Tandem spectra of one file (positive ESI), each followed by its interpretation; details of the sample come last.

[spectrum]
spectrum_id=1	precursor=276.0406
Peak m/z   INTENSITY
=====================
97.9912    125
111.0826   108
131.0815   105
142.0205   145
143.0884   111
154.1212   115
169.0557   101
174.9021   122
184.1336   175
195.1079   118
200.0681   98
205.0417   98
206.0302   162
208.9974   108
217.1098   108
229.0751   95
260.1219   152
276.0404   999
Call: Composition C10H11N3NaO3S+; not identified further. This ion alone may not settle the call. Retention time: 186 s.

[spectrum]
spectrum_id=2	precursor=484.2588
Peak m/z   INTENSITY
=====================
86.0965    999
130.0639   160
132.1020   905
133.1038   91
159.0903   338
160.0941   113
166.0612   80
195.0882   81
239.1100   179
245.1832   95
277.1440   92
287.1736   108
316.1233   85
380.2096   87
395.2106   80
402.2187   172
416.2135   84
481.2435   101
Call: By mass alone: 132.1020 C6H14NO2+, 86.0965 C5H12N+. Retention time: 198 s.

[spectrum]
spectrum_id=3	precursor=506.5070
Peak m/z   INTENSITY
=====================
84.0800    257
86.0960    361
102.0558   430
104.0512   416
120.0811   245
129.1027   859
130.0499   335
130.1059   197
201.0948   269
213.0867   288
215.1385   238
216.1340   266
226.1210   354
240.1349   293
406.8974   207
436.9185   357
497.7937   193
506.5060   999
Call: By mass alone: 130.0499 C5H8NO3+, 120.0811 C8H10N+, 86.0960 C5H12N+, 84.0800 C5H10N+. Retention time: 205 s.

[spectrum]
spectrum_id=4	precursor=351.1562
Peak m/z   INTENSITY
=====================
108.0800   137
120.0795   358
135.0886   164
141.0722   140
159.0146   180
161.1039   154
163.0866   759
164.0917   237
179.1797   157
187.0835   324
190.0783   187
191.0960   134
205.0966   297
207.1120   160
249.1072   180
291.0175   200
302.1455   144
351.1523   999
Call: Best ion formula, uncertain: C17H23N2O6+. This scan alone may not settle the call. Retention time: 217 s.

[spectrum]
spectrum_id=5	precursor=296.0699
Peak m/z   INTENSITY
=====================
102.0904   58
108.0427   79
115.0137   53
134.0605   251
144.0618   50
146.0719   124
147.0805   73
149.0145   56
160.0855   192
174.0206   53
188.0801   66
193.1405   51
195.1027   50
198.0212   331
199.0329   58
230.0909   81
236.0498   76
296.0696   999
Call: Best structure, with high confidence: Acetyl-sulfamethoxazole, CC(=O)Nc1ccc(S(=O)(=O)Nc2cc(C)on2)cc1 (C12H13N3O4S, [M+H]+). Retention time: 219 s.

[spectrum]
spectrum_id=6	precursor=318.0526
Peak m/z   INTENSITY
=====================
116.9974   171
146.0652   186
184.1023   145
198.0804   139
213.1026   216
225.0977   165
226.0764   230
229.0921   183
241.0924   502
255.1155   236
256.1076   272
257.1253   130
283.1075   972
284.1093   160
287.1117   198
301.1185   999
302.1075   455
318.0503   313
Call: Composition C12H13N3NaO4S+; not identified further. This ion alone may not settle the call. Some main peaks are unassigned, so the spectrum may be mixed. Retention time: 219 s.

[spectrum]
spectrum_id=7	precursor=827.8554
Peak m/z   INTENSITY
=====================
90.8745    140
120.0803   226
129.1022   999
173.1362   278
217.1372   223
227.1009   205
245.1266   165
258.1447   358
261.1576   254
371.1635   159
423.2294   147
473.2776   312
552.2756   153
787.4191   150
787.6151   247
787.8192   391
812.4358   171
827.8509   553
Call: By mass alone: 129.1022 C6H13N2O+, 120.0803 C8H10N+. Retention time: 274 s.

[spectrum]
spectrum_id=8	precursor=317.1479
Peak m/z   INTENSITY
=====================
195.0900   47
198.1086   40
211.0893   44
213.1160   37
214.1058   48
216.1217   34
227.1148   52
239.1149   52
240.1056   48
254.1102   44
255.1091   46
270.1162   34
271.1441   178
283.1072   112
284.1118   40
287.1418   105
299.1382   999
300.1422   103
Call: Best ion formula, uncertain: C17H21N2O4+. Retention time: 286 s.
Fragment ions: 271.1441: C16H19N2O2+ | 283.1072: C16H15N2O3+ | 299.1382: C17H19N2O3+

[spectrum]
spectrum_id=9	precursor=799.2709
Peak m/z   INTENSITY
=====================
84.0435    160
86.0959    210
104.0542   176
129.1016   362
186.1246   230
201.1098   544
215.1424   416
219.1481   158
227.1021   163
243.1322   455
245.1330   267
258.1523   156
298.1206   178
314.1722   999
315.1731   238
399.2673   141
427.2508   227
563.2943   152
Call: By mass alone: 86.0959 C5H12N+. Retention time: 296 s.

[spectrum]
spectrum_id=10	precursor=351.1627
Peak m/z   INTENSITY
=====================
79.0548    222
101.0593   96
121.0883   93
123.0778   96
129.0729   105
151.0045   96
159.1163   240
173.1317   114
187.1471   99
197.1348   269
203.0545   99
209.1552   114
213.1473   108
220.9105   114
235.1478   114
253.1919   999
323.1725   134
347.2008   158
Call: Best ion formula, uncertain: C19H27O4S+. Retention time: 304 s.

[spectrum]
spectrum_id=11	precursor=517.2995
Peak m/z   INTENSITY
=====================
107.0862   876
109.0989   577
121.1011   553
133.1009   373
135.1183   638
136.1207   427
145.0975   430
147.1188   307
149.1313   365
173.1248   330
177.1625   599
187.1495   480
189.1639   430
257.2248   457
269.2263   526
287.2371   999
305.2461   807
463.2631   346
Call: Best ion formula, uncertain: C26H45O10+. Retention time: 306 s.

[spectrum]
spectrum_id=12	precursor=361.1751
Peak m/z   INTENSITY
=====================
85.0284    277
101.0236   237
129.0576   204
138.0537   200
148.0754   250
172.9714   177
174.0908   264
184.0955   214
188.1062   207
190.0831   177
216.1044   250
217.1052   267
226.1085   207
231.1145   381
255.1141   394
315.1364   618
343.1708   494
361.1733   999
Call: By mass alone: 101.0236 C4H5O3+, 85.0284 C4H5O2+. Retention time: 321 s.

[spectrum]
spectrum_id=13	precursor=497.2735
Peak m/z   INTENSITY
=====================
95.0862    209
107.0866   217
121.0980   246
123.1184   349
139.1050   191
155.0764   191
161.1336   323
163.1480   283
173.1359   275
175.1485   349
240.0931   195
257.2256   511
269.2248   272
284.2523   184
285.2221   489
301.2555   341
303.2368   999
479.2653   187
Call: Best ion formula, uncertain: C26H41O9+. Retention time: 324 s.

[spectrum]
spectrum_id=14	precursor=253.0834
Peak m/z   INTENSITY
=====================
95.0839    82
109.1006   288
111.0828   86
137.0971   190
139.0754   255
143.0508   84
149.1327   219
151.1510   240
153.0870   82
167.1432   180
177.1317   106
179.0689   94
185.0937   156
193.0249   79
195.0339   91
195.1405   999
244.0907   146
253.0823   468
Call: Composition C14H14NaO3+; not identified further. This ion alone may not settle the call. Some main peaks are unassigned, so the spectrum may be mixed. Retention time: 341 s.

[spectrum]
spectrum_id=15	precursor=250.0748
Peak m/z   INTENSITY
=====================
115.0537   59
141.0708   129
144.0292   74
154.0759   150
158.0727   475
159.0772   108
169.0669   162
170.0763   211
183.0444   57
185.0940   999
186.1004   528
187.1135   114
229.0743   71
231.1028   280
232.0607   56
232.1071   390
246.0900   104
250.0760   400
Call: Reads as calcium adduct ion (CaC11H16NO3+). Retention time: 342 s.

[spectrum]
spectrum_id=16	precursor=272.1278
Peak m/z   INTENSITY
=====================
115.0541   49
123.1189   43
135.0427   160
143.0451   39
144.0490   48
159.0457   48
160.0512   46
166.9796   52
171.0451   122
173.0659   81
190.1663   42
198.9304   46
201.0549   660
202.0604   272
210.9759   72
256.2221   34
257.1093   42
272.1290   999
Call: Composition C16H18NO3+; not identified further. This scan alone may not settle the call. Retention time: 349 s.

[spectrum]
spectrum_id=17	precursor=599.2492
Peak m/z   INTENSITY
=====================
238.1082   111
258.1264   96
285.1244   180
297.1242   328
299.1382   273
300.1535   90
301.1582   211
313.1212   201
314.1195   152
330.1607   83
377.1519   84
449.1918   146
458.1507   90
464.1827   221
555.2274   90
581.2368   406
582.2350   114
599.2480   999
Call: Best ion formula, uncertain: C33H35N4O7+. Retention time: 360 s.
Fragment ions: 258.1264: C19H16N+ | 285.1244: C19H15N3+• | 297.1242: C20H15N3+• | 299.1382: C17H19N2O3+ | 300.1535: C13H22N3O5+ | 301.1582: C22H21O+ | 313.1212: C22H17O2+ | 377.1519: C27H21O2+ | 449.1918: C25H27N3O5+• | 458.1507: C31H22O4+• | 581.2368: C33H33N4O6+ | 599.2480: precursor

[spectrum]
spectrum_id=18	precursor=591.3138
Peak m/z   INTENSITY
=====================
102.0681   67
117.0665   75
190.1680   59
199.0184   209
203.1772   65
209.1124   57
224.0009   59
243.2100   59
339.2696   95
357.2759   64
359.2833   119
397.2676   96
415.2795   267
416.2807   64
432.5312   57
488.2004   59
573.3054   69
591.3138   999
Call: Composition C30H48NaO10+; not identified further. Retention time: 363 s.

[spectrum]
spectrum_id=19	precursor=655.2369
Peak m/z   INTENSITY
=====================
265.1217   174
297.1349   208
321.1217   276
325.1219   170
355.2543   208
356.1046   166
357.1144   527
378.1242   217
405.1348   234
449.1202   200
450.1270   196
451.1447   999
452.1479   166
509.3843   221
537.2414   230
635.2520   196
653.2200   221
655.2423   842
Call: Not annotated. Retention time: 365 s.

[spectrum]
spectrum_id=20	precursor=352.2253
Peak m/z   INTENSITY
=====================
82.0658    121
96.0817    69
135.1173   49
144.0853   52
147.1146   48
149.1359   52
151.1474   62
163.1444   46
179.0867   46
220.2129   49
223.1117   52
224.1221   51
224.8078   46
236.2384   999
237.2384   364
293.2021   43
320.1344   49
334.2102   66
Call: Composition C16H35NO5P+; not identified further. This scan alone may not settle the call. Some main peaks are unassigned, so the spectrum may be mixed. Retention time: 367 s.

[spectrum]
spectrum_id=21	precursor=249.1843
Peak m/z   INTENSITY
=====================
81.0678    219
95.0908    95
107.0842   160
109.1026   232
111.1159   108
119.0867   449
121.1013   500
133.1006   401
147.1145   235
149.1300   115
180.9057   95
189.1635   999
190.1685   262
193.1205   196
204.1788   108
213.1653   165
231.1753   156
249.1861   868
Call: Mass differences fit C4H8 to 193.1205, C2H4O2 to 189.1635. By mass alone: 133.1006 C10H13+, 121.1013 C9H13+, 111.1159 C8H15+. Retention time: 375 s.

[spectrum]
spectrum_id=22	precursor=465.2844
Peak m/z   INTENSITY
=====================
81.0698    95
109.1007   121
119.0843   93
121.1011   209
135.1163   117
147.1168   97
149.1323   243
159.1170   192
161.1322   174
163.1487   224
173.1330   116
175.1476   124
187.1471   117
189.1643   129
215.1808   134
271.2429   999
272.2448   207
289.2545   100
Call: Composition C26H41O7+; not identified further. Retention time: 388 s.

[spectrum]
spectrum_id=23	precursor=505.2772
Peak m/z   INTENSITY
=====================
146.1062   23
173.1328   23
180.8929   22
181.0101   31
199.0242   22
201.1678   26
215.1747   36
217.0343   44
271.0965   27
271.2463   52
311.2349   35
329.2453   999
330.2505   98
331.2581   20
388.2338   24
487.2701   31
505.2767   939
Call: C26H42NaO8+; most likely C26H42O8 as [M+Na]+. No structure assigned. Retention time: 388 s.
Fragment ions: 217.0343: C8H9O7+ | 329.2453: C20H34NaO2+ | 505.2767: precursor

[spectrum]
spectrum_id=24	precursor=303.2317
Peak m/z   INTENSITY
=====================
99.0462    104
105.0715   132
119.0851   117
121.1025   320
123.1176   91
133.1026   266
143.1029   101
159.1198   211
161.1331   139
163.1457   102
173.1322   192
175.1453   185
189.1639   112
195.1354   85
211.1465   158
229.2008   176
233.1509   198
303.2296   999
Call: Composition C20H31O2+; not identified further. Retention time: 388 s.

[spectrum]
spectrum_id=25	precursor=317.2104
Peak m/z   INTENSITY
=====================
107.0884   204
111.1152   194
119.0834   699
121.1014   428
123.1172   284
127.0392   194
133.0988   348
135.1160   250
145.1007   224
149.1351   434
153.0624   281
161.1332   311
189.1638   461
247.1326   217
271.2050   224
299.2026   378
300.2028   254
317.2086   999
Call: Composition C20H29O3+; not identified further. Retention time: 393 s.

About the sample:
Species: Homo sapiens
Instrument: maXis 4G
Preparation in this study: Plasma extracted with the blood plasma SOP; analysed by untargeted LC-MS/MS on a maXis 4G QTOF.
Material: blood plasma
Clinical group: healthy
Data set: Nobel twin study blood plasma
Keywords: blood, serum, twins, NAFLD, Cirrhosis
Repository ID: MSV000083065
